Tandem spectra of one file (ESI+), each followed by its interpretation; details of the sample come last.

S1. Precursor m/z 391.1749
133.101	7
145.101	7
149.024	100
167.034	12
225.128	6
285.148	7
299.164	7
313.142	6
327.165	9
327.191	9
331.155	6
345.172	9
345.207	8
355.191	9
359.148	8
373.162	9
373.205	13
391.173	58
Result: Low-mass fragments fit 145.101 C11H13+, 133.101 C10H13+. tR 7.6 min.

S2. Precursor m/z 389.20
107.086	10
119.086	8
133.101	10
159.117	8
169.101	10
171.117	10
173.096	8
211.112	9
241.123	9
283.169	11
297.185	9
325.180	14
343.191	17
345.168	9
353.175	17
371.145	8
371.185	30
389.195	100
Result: Likely metal adduct ion. tR 7.7 min.

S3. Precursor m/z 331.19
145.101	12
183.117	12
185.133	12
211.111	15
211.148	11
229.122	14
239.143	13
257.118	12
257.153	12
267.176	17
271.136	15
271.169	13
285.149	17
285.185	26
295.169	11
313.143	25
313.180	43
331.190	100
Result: Low-mass fragments fit 145.101 C11H13+. tR 7.7 min.

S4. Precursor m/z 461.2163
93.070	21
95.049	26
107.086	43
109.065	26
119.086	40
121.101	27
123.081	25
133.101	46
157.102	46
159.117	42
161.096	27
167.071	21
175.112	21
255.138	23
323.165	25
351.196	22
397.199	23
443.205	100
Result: Low-mass fragments fit 167.071 C9H11O3+, 159.117 C12H15+, 133.101 C10H13+, 123.081 C8H11O+, 121.101 C9H13+, 119.086 C9H11+, 109.065 C7H9O+, 107.086 C8H11+, 95.049 C6H7O+, 93.070 C7H9+. tR 7.7 min.

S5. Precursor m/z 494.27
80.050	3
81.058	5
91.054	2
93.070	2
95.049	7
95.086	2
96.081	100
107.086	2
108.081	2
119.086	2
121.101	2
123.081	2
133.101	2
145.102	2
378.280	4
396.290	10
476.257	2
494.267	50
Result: Low-mass fragments fit 96.081 C6H10N+, 95.049 C6H7O+. tR 7.7 min.

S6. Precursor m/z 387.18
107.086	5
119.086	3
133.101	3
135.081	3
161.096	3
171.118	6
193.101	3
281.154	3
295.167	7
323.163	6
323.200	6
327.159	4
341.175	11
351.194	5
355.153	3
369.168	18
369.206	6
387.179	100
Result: Low-mass fragments fit 135.081 C9H11O+, 133.101 C10H13+, 119.086 C9H11+, 107.086 C8H11+. tR 7.7 min.

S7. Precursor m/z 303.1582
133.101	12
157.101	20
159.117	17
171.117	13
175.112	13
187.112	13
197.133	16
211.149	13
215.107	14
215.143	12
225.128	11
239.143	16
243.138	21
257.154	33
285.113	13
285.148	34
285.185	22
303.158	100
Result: Low-mass fragments fit 171.117 C13H15+, 159.117 C12H15+, 133.101 C10H13+. tR 7.7 min.

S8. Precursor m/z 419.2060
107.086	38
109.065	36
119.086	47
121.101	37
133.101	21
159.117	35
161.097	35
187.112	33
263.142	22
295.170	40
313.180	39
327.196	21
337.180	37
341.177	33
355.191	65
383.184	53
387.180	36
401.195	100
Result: Low-mass fragments fit 159.117 C12H15+, 133.101 C10H13+, 121.101 C9H13+, 119.086 C9H11+, 109.065 C7H9O+, 107.086 C8H11+. tR 7.7 min.

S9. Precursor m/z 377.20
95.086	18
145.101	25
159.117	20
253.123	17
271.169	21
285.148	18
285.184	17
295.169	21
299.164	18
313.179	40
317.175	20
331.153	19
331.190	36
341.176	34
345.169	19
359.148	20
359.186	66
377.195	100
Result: Low-mass fragments fit 159.117 C12H15+, 95.086 C7H11+. tR 7.7 min.

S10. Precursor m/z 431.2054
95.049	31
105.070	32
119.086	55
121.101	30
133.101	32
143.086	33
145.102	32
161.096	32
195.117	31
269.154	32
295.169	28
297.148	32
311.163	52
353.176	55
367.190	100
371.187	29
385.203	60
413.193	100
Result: Low-mass fragments fit 145.102 C11H13+, 143.086 C11H11+, 133.101 C10H13+, 121.101 C9H13+, 119.086 C9H11+, 105.070 C8H9+, 95.049 C6H7O+. tR 7.8 min.

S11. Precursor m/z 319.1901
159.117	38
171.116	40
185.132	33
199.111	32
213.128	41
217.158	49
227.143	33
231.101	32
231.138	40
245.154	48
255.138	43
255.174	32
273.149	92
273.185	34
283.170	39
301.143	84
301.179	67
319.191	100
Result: Low-mass fragments fit 159.117 C12H15+. tR 7.8 min.

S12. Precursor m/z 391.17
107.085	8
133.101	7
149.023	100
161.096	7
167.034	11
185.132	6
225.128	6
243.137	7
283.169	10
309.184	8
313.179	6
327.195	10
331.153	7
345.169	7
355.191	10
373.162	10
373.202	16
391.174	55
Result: Likely calcium adduct ion: CaC16H33NO5S+. tR 7.8 min.

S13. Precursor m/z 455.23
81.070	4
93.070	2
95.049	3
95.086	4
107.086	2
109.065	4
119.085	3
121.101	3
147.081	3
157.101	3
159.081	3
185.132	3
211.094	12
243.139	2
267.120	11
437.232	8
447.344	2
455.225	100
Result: Low-mass fragments fit 121.101 C9H13+, 119.085 C9H11+, 109.065 C7H9O+, 107.086 C8H11+, 95.086 C7H11+, 95.049 C6H7O+, 93.070 C7H9+, 81.070 C6H9+. tR 7.8 min.

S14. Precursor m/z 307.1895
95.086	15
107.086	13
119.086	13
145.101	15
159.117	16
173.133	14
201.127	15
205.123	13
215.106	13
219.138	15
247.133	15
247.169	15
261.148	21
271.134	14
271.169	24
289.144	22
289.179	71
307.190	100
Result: Low-mass fragments fit 173.133 C13H17+, 159.117 C12H15+, 145.101 C11H13+, 119.086 C9H11+, 107.086 C8H11+, 95.086 C7H11+. tR 7.9 min.

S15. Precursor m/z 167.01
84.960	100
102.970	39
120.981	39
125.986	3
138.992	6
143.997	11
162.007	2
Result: Likely calcium adduct ion: CaC3H8N2O2Na+. tR 7.9 min.

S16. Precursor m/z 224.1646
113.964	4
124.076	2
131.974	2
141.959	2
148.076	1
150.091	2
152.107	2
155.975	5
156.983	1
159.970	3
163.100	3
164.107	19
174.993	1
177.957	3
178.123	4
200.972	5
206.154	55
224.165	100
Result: Low-mass fragments fit 164.107 C10H14NO+. tR 8.0 min.

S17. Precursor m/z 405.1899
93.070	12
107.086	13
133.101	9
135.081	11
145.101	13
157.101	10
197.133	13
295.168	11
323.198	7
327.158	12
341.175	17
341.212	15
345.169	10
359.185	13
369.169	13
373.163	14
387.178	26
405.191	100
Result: Low-mass fragments fit 145.101 C11H13+, 135.081 C9H11O+, 133.101 C10H13+, 107.086 C8H11+, 93.070 C7H9+. tR 8.0 min.

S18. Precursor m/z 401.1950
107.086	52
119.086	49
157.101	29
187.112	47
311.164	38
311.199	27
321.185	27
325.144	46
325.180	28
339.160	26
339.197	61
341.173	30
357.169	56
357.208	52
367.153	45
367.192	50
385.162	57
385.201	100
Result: Low-mass fragments fit 119.086 C9H11+, 107.086 C8H11+. tR 8.0 min.

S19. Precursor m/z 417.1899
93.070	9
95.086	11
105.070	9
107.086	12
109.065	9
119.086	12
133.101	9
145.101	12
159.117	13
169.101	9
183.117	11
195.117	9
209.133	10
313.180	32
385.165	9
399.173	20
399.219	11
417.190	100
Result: Low-mass fragments fit 169.101 C13H13+, 159.117 C12H15+, 145.101 C11H13+, 133.101 C10H13+, 119.086 C9H11+, 109.065 C7H9O+, 107.086 C8H11+, 105.070 C8H9+, 95.086 C7H11+, 93.070 C7H9+. tR 8.0 min.

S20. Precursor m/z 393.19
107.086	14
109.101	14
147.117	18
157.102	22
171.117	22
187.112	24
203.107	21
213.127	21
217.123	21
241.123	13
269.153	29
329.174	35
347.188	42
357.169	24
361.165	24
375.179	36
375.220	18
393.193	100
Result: Low-mass fragments fit 171.117 C13H15+, 147.117 C11H15+, 109.101 C8H13+, 107.086 C8H11+. tR 8.1 min.

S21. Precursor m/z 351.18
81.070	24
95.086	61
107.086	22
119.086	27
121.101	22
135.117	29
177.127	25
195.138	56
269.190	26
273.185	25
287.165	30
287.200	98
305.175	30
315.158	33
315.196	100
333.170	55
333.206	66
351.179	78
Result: Low-mass fragments fit 135.117 C10H15+, 121.101 C9H13+, 119.086 C9H11+, 107.086 C8H11+, 95.086 C7H11+, 81.070 C6H9+. tR 8.1 min.

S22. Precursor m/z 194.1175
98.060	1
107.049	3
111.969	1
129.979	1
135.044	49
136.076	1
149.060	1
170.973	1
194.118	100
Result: Low-mass fragments fit 107.049 C7H7O+. tR 8.2 min.

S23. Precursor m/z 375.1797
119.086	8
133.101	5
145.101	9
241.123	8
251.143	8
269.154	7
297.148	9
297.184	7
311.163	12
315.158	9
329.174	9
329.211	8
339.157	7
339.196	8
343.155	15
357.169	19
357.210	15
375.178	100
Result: Low-mass fragments fit 145.101 C11H13+, 133.101 C10H13+, 119.086 C9H11+. tR 8.2 min.

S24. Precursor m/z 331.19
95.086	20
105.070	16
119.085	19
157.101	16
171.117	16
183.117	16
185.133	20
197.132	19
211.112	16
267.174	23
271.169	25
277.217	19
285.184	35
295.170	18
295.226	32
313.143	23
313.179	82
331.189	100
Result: Low-mass fragments fit 171.117 C13H15+, 119.085 C9H11+, 105.070 C8H9+, 95.086 C7H11+. tR 8.2 min.

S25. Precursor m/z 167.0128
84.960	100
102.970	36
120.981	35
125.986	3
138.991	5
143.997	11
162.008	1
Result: Likely inorganic or metal-containing ion. tR 8.3 min.

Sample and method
Source given for the study: environmental samples
MS platform: Q Exactive
Extract: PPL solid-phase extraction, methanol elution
Material: seawater dissolved organic matter
Method: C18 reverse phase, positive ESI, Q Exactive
Latitude and longitude as deposited: 34.85 N, 121.46 W
Data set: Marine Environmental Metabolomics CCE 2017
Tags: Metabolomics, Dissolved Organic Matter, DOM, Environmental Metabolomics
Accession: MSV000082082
